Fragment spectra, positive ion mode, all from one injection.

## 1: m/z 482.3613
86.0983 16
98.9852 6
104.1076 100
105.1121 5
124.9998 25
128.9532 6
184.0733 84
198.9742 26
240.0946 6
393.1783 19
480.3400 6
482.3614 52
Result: Probably LPC O-16:0, C24H52NO6P, as [M+H]+. It comes off at 403 s.

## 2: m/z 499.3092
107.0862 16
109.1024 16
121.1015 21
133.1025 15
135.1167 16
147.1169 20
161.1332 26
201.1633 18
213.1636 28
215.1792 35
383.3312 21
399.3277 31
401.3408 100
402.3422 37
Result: The ion is C27H47O6S+. Class: Steroids and steroid derivatives. It comes off at 372 s.

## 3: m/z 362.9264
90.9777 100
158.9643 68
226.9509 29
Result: Likely inorganic or metal-containing ion. It comes off at 32 s.

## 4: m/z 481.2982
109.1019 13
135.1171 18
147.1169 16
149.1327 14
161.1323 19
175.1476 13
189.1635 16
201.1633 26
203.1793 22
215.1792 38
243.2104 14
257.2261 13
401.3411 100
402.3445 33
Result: Mass differences fit SO3 to 401.3411. Likely formula C27H48O7S ([M+H-2H2O]+, ion C27H45O5S+). Class: Steroids and steroid derivatives. It comes off at 364 s.

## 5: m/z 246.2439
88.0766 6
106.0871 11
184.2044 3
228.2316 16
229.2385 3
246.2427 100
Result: The ion is C14H32NO2+. It comes off at 294 s.

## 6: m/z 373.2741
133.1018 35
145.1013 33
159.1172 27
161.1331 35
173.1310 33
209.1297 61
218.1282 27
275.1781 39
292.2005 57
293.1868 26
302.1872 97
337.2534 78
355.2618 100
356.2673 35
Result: Mass differences fit 2 H2O to 337.2534. Fragments: 337.2534 C24H33O+, 161.1331 C12H17+, 145.1013 C11H13+, 133.1018 C10H13+. The ion is C24H37O3+. It comes off at 359 s.

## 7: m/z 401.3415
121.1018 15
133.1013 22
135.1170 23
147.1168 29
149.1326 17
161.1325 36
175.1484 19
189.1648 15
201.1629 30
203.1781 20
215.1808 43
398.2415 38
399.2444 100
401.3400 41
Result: The ion is C27H45O2+. Class: Steroids and steroid derivatives. It comes off at 363 s.
Structure candidates, most likely first: 0.07 CC(CCCC(CO)CO)C1CCC2C3C(O)CC4CC(O)CCC4(C)C3CCC12C as [M+H-2H2O]+; 0.03 3beta-Hydroxy-5beta-cholestan-26-oic acid, CC(CCCC(C)C1CCC2C3CCC4CC(O)CCC4(C)C3CCC12C)C(=O)O as [M+H-H2O]+; 0.03 CC(CCCC(CO)CO)C1CCC2C3CCC4CC(O)CCC4(C)C3CC(O)C12C as [M+H-2H2O]+ (in silico); 0.87 not listed

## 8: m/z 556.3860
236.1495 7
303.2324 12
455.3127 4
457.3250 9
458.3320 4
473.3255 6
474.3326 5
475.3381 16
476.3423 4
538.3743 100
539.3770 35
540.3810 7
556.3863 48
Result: Tentative composition C30H54NO8+. It comes off at 303 s.

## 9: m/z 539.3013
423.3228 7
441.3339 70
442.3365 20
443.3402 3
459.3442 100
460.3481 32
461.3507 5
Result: Mass differences fit SO3 to 459.3442. Likely formula C27H48O7S ([M+Na]+, ion C27H48NaO7S+). Class: Steroids and steroid derivatives. This scan alone may not settle the call. It comes off at 364 s.

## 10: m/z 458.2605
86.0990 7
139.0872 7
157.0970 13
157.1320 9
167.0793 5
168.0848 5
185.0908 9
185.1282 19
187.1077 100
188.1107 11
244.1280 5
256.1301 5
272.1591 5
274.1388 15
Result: [M+H]+ of C20H35N5O7; a weak lead is CC(C)CC(NC(=O)C(C)NC(=O)C1CCCN1C(=O)C(N)CO)C(=O)NC(C)C(=O)O or something close to it. Class: Polypeptides. It comes off at 200 s.

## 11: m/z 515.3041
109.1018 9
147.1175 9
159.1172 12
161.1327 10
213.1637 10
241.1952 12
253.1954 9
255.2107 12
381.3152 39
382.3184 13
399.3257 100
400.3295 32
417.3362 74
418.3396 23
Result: Fragment formulas: 417.3362 C27H45O3+, 255.2107 C19H27+, 241.1952 C18H25+, 159.1172 C12H15+. The ion is C27H47O7S+. It comes off at 346 s.

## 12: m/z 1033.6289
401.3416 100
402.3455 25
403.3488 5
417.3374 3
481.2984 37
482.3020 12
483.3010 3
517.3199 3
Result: Tentative composition C54H97O14S2+. It comes off at 370 s.

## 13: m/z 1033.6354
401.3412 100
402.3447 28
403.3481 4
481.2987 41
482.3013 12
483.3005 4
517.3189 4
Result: Tentative composition C54H97O14S2+. Class: Steroids and steroid derivatives. It comes off at 369 s.

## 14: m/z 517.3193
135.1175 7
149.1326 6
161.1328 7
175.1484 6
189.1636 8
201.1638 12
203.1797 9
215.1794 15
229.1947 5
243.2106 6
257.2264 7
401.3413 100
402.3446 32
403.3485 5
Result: Likely formula C27H48O7S ([M+H]+, ion C27H49O7S+). It comes off at 362 s.

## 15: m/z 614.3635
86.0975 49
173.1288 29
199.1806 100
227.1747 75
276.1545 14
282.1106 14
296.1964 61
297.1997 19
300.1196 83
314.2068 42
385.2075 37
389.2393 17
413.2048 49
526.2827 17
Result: Fragments with one fitting formula: 173.1288 C8H17N2O2+. It comes off at 256 s.

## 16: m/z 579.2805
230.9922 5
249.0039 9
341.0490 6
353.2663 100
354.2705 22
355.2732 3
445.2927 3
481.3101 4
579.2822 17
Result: Probably SQMG 16:0, C25H48O11S, as [M+Na]+. It comes off at 430 s.

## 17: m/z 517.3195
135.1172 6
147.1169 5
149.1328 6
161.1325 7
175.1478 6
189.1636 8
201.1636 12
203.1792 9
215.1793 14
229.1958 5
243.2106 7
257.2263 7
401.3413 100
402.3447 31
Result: Main product ions: 243.2106 C18H27+, 215.1793 C16H23+, 203.1792 C15H23+, 201.1636 C15H21+, 189.1636 C14H21+, 161.1325 C12H17+. Likely formula C27H48O7S ([M+H]+, ion C27H49O7S+). It comes off at 364 s.

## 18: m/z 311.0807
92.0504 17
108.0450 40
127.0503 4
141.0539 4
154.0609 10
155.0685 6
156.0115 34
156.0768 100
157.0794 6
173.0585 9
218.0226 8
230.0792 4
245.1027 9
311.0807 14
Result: [M+H]+ of C12H14N4O4S, probably Sulfadimethoxine, COc1cc(NS(=O)(=O)c2ccc(N)cc2)nc(OC)n1. Class: Benzene and substituted derivatives. It comes off at 288 s.
Structure candidates for C12H14N4O4S [M+H]+, most likely first: 0.79 Sulfadimethoxine, COc1cc(NS(=O)(=O)c2ccc(N)cc2)nc(OC)n1; 0.09 sulphamoprine, COc1cc(OC)nc(NS(=O)(=O)c2ccc(N)cc2)n1; 0.05 Sulfadoxine, COc1ncnc(NS(=O)(=O)c2ccc(N)cc2)c1OC; 0.07 not listed

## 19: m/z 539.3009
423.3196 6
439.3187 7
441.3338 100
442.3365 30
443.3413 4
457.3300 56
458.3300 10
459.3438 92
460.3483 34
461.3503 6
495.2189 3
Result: Fragment formulas: 457.3300 C27H46NaO4+, 441.3338 C27H46NaO3+. Likely formula C27H48O7S ([M+Na]+, ion C27H48NaO7S+). It comes off at 378 s.

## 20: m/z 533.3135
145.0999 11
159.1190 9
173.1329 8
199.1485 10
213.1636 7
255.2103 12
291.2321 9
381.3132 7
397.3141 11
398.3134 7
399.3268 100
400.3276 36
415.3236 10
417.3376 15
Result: The ion is C27H49O8S+. It comes off at 302 s.

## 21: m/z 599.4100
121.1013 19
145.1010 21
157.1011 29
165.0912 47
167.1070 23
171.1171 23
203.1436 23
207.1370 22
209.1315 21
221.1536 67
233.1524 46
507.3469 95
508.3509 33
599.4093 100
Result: Assigned ions: 507.3469 C33H47O4+, 221.1536 C14H21O2+, 165.0912 C10H13O2+. Tentative composition C40H55O4+. It comes off at 377 s.

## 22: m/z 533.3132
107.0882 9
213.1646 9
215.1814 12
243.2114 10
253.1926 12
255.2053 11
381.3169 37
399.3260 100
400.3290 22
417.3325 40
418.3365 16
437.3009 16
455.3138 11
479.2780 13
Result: Fragment formulas: 243.2114 C18H27+, 213.1646 C16H21+. The ion is C27H49O8S+. It comes off at 338 s.

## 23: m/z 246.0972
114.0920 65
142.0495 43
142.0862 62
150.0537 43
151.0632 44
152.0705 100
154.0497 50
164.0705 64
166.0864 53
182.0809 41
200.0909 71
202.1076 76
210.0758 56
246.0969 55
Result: Mass differences fit 2 H2O to 210.0758, CO2 to 202.1076, CH2O2 to 200.0909, CH2O2 + H2O to 182.0809. [M+H]+ of C10H15NO6, probably O=C(O)CCC(C(=O)O)N1CCCC1C(=O)O. It comes off at 52 s.
Structure candidates for C10H15NO6 [M+H]+, most likely first: 0.78 O=C(O)CCC(C(=O)O)N1CCCC1C(=O)O; 0.04 Mycosporine glycine, COC1=C(NCC(=O)O)CC(O)(CO)CC1=O; 0.18 not listed

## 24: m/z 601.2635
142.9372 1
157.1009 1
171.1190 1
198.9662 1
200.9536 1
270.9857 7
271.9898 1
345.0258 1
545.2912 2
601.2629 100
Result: Tentative composition C30H42NaO11+. This scan alone may not settle the call. It comes off at 429 s.

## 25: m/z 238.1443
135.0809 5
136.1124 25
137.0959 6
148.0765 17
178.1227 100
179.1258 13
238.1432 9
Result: Mass differences fit C2H4O2 to 178.1227. Likely formula C13H19NO3 ([M+H]+, ion C13H20NO3+). It comes off at 335 s.

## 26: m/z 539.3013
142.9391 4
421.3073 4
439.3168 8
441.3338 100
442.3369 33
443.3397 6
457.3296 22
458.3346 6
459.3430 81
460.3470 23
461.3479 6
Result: The ion is C27H48NaO7S+. This scan alone may not settle the call. It comes off at 379 s.

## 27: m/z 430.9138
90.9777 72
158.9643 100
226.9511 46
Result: Reads as salt cluster ion (C6H6O12Na7+). It comes off at 31 s.

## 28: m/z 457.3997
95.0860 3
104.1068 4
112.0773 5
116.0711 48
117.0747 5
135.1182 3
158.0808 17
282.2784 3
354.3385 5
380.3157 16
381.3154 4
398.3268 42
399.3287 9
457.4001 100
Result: Mass differences fit C3H9N to 398.3268. Fragments with one fitting formula: 116.0711 C5H10NO2+, 104.1068 C5H14NO+, 95.0860 C7H11+. It comes off at 368 s.

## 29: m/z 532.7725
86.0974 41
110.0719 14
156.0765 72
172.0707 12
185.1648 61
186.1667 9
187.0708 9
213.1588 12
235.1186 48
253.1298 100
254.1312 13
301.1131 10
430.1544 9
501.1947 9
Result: Fragments with one fitting formula: 110.0719 C5H8N3+. It comes off at 211 s.

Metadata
Sample origin: Kyphosus hawaiiensis
Mass spectrometer: maXis
Preparation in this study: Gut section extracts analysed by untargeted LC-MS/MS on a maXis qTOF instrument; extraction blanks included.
Material: gut (foregut or midgut)
Setting: farmed
Treatment: mixed Sargassum and Gracilaria diet
Study: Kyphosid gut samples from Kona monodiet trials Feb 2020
